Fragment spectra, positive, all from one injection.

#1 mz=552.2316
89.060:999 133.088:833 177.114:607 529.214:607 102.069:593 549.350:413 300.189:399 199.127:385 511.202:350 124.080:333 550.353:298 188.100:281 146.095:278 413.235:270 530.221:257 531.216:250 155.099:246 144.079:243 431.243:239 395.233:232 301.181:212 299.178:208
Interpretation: By mass alone: 89.060 C4H9O2+. Formula: undetermined. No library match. Elutes at 262 s.

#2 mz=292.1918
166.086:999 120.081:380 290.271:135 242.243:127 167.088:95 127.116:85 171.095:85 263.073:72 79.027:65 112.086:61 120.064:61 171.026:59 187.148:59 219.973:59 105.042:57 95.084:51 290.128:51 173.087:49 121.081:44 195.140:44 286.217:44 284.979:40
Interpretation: [M+H]+ of C17H25NO3; best candidate, uncertain: Phe-C8:0, CCCCCCCC(=O)NC(Cc1ccccc1)C(=O)O. Class: Carboxylic acids and derivatives. A better scan would help confirm this. Estimated probability 0.64. Elutes at 309 s.
Peak formulas, by exact mass: 187.148 C14H19+; 166.086 C9H12NO2+; 120.081 C8H10N+
Possible structures for C17H25NO3 [M+H]+ (probability): 0.64 Phe-C8:0, CCCCCCCC(=O)NC(Cc1ccccc1)C(=O)O; 0.36 none of these

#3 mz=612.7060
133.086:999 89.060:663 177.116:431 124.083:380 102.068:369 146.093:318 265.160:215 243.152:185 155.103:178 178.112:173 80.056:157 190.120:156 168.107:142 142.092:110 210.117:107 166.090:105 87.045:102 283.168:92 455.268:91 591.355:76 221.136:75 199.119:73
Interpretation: By mass alone: 89.060 C4H9O2+, 87.045 C4H7O2+. Formula: undetermined. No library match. Elutes at 272 s.

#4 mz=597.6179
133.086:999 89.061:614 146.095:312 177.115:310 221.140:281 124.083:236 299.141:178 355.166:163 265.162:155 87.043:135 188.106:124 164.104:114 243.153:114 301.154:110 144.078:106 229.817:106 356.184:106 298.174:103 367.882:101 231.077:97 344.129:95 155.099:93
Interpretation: By mass alone: 89.061 C4H9O2+. Formula: undetermined. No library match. Elutes at 256 s.

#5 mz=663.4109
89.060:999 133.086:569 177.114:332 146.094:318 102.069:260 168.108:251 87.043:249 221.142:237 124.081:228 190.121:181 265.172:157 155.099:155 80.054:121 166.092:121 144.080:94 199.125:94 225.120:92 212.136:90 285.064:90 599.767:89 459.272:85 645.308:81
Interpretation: By mass alone: 89.060 C4H9O2+. Formula: undetermined. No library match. Elutes at 269 s.

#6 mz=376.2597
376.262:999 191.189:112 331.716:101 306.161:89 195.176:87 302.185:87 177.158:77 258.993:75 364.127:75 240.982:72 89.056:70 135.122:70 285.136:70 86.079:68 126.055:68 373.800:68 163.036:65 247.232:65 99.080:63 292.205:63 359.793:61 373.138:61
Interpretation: Ion formula probably C21H34N3O3+. Another ion of the same compound would help confirm this. Elutes at 306 s.

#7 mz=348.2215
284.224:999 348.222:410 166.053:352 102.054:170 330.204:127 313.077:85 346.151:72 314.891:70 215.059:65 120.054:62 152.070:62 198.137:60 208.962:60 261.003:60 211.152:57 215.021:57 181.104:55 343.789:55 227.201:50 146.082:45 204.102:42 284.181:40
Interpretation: Ion C17H34NO4S+, likely [M+H]+ of C17H33NO4S; structure open. Class: Carboxylic acids and derivatives. Estimated probability 0.77. Elutes at 307 s.
Peak formulas, by exact mass: 348.222 C17H34NO4S+ precursor; 284.224 C16H30NO3+ (CH4OS lost); 227.201 C14H27O2+; 211.152 C13H23S+; 166.053 C5H12NO3S+; 146.082 C6H12NO3+
Possible structures for C17H33NO4S [M+H]+ (probability): 0.19 2-(dodecanoylamino)-4-methylsulfinylbutanoic acid, CCCCCCCCCCCC(=O)NC(CCS(C)=O)C(=O)O (in silico); 0.81 none of these

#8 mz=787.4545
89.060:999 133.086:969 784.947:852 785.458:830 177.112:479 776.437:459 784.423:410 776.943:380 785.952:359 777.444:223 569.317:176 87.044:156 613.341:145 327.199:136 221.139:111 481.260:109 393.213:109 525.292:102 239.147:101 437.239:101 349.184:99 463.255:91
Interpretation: By mass alone: 89.060 C4H9O2+, 87.044 C4H7O2+. Formula: undetermined. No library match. Elutes at 226 s.

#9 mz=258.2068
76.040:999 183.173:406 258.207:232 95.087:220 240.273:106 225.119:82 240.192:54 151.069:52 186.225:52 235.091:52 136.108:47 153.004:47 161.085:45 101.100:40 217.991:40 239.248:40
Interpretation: Ion formula probably C14H28NO3+. Another ion of the same compound would help confirm this. Estimated probability 0.60. Elutes at 332 s.

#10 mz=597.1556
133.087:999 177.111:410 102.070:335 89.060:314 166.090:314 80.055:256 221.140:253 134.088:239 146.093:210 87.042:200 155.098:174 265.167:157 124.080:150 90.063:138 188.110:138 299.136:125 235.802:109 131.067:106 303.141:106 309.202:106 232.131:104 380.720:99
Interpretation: By mass alone: 146.093 C5H12N3O2+, 89.060 C4H9O2+. Formula: undetermined. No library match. Elutes at 264 s.

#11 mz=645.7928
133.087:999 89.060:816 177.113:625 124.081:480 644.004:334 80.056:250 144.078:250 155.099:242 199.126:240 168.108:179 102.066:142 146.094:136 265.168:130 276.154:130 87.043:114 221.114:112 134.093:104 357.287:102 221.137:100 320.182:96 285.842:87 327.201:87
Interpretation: By mass alone: 102.066 C3H8N3O+, 89.060 C4H9O2+. Formula: undetermined. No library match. Elutes at 268 s.

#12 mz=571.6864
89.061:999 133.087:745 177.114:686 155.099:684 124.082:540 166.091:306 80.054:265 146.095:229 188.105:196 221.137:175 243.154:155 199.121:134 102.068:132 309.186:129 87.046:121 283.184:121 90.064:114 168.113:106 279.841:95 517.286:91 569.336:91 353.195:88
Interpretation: By mass alone: 89.061 C4H9O2+. Formula: undetermined. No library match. Elutes at 270 s.

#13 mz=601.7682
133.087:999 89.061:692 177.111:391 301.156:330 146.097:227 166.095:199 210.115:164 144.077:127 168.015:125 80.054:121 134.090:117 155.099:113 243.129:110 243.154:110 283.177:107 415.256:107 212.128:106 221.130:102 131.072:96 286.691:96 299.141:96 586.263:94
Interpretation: By mass alone: 146.097 C10H12N+, 89.061 C4H9O2+. Formula: undetermined. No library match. Elutes at 265 s.

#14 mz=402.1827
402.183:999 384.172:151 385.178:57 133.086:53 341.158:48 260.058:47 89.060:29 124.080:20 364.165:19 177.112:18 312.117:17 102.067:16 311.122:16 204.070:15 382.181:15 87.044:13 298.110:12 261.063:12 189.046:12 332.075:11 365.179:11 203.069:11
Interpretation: [M+H]+ of C21H24FN3O4; best candidate, uncertain: moxifloxacin, COc1c(N2CC3CCCNC3C2)c(F)cc2c(=O)c(C(=O)O)cn(C3CC3)c12. Class: Quinolines and derivatives. Estimated probability 0.58. Elutes at 226 s.
Peak formulas, by exact mass: 402.183 C21H25FN3O4+ precursor; 384.172 C21H23FN3O3+ (H2O lost); 364.165 C21H22N3O3+ (H3FO lost); 311.122 C18H16FN2O2+ (C3H9NO2 lost); 298.110 C17H16NO4+; 102.067 C3H8N3O+; 87.044 C4H7O2+
Possible structures for C21H24FN3O4 [M+H]+ (probability): 0.58 moxifloxacin, COc1c(N2CC3CCCNC3C2)c(F)cc2c(=O)c(C(=O)O)cn(C3CC3)c12; 0.42 none of these

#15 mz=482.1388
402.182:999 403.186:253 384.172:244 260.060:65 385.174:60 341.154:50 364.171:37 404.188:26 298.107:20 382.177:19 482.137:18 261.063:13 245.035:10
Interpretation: Ion C21H25FN3O7S+, likely [M+H]+ of C21H24FN3O7S; structure open. Class: Quinolines and derivatives. Estimated probability 0.88. Elutes at 231 s.
Peak formulas, by exact mass: 482.137 C21H25FN3O7S+ precursor; 402.182 C21H25FN3O4+ (SO3 lost); 384.172 C21H23FN3O3+ (H2O4S lost)
Possible structures for C21H24FN3O7S [M+H]+ (probability): 0.50 COc1c(N2CC3CCCN(S(=O)(=O)O)C3C2)c(F)cc2c(=O)c(C(=O)O)cn(C3CC3)c12; 0.17 COc1c(N2CC3CCCNC3C2)c(F)cc2c(=O)c(C(=O)OS(=O)(=O)O)cn(C3CC3)c12; 0.33 none of these

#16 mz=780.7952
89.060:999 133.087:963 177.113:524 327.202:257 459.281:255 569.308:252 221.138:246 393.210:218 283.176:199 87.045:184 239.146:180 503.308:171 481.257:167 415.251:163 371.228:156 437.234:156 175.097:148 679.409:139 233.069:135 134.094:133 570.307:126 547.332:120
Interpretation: By mass alone: 89.060 C4H9O2+. Formula: undetermined. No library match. Elutes at 234 s.

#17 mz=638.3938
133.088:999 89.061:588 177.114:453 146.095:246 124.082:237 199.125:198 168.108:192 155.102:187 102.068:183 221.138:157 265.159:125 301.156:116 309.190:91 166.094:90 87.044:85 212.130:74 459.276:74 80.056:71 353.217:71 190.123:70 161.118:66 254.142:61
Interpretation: By mass alone: 161.118 C8H17O3+, 89.061 C4H9O2+, 87.044 C4H7O2+. Formula: undetermined. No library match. Elutes at 273 s.

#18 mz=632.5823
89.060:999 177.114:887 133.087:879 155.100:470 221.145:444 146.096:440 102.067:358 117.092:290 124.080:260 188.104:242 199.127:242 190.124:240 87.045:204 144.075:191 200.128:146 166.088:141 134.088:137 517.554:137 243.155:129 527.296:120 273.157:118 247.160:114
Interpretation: Ion formula probably C37H78NO6+. Elutes at 267 s.

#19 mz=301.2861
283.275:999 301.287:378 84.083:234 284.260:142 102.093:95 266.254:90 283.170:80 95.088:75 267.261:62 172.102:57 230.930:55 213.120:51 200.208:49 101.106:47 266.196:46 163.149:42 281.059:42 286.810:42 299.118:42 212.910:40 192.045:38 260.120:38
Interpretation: Ion C17H37N2O2+, likely [M+H]+ of C17H36N2O2; structure open. Estimated probability 0.79. Elutes at 298 s.
Peak formulas, by exact mass: 301.287 C17H37N2O2+ precursor; 284.260 C17H34NO2+ (NH3 lost); 283.275 C17H35N2O+ (H2O lost); 163.149 C12H19+; 102.093 C5H12NO+

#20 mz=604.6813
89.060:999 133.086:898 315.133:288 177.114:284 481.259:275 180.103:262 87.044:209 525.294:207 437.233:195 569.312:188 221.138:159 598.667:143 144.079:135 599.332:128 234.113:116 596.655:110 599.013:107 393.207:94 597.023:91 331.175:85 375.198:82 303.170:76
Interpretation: By mass alone: 89.060 C4H9O2+, 87.044 C4H7O2+. Formula: undetermined. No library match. Elutes at 232 s.

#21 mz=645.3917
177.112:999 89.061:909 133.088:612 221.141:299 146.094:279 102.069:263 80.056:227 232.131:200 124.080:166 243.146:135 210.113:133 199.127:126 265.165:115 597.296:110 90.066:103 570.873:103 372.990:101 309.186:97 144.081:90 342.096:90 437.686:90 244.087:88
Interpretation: By mass alone: 144.081 C10H10N+, 89.061 C4H9O2+. Formula: undetermined. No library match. Elutes at 274 s.

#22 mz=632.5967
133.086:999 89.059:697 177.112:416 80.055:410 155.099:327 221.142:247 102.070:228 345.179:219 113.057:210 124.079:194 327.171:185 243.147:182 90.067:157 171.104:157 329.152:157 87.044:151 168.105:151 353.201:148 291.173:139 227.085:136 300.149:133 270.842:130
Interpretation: By mass alone: 87.044 C4H7O2+. Formula: undetermined. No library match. Elutes at 268 s.

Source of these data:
Source: Homo sapiens
MS platform: maXis
Study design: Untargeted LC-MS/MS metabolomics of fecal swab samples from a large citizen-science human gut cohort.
Clinical group: unhealthy (not otherwise specified)
Extract: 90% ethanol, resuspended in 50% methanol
Material: feces
Project: AmericanGut3K dataset
Tags: Fecal
